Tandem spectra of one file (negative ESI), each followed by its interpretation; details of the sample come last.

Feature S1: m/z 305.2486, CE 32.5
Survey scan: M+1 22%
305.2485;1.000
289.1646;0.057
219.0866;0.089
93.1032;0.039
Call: Ion formula probably C20H33O2-. RT 2.7 min.

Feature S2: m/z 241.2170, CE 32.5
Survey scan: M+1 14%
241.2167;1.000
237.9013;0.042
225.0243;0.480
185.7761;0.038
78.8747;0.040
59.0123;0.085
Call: Ion formula probably C15H29O2-. RT 2.7 min.

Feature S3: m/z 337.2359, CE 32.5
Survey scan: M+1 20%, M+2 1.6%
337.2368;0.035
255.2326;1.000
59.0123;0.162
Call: Ion formula probably C20H33O4-. RT 2.7 min.
Peak formulas, by exact mass: 255.2326 C16H31O2- loss of C4H2O2 | 337.2368 precursor

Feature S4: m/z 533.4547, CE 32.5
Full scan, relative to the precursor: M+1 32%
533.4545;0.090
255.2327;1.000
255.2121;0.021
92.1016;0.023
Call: Likely formula C32H64O4 ([M+Na-2H]-, ion C32H62NaO4-). Another ion of the same compound would help confirm this. RT 2.7 min.
Peak formulas, by exact mass: 255.2327 C16H31O2- | 533.4545 precursor

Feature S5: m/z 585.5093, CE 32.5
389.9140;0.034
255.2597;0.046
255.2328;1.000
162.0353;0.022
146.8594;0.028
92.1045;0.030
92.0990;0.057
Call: Ion formula probably C35H69O6-. The spectrum may be mixed. RT 2.7 min.
Peak formulas, by exact mass: 255.2328 C16H31O2-

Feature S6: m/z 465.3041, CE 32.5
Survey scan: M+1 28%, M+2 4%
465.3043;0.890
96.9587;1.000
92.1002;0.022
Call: Composition C27H45O4S-; not identified further. RT 2.7 min.

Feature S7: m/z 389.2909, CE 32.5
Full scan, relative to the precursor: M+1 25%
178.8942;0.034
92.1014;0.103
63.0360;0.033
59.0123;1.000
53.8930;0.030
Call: Ion formula probably C21H41O6-. This scan alone may not settle the call. Much of the strong signal is not assigned to this ion. RT 2.7 min.

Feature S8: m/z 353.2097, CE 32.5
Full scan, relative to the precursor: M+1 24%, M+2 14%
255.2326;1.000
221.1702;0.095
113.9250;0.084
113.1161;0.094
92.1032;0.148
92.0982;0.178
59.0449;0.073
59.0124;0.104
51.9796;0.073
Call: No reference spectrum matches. Tentative formulas, best first: C16H34O6P- (score 0.25, explains 28%). Mass differences fit H3PO4 to 255.2326. RT 2.7 min.

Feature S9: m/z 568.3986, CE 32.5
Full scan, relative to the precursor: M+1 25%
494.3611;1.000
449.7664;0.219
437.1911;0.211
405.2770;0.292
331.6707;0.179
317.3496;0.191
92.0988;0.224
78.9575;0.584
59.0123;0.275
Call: Composition C28H59NO8P-; not identified further. This scan alone may not settle the call. Much of the strong signal is not assigned to this ion. RT 2.7 min.

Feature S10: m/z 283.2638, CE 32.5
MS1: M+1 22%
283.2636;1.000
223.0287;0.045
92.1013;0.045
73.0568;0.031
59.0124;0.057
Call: Ion formula probably C18H35O2-. RT 2.7 min.

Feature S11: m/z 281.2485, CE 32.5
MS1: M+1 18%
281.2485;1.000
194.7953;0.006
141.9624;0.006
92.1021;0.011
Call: Composition C18H33O2-; not identified further. Possibly formed in the source. RT 2.7 min.

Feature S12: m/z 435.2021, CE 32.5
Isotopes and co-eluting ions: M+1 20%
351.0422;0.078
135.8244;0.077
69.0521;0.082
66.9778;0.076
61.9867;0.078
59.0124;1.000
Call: Ion formula probably C23H31O8-. RT 2.7 min.

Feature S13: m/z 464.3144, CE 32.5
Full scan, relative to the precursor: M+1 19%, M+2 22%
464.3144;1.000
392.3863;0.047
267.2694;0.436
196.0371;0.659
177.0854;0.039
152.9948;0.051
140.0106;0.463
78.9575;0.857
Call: Composition C23H47NO6P-; not identified further. Class: Glycerophospholipids. RT 2.7 min.
Peak formulas, by exact mass: 140.0106 C2H7NO4P- | 152.9948 C3H6O5P- | 196.0371 C5H11NO5P- | 267.2694 C18H35O- loss of C5H12NO5P | 464.3144 precursor

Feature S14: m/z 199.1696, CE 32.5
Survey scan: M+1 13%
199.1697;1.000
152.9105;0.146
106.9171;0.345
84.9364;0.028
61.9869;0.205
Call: Ion formula probably C12H23O2-. RT 2.7 min.

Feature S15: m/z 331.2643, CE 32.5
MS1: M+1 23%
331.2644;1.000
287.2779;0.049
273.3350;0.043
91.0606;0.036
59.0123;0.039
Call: Ion formula probably C22H35O2-. Possibly formed in the source. RT 2.7 min.

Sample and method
Organism or sample type: Homo sapiens
MS platform: Thermo Q Exactive Orbitrap
Preparation in this study: 10 million reticulocytes extracted in cold MeOH:MeCN:H2O (5:3:2); UHPLC-MS on Thermo Q Exactive, positive and negative polarity, metabolomics and lipidomics; LipidSearch for lipids.
Run details: extract: MeOH:MeCN:H2O (5:3:2); material: cultured CD34+-derived reticulocytes; method: lipidomics, negative mode
Data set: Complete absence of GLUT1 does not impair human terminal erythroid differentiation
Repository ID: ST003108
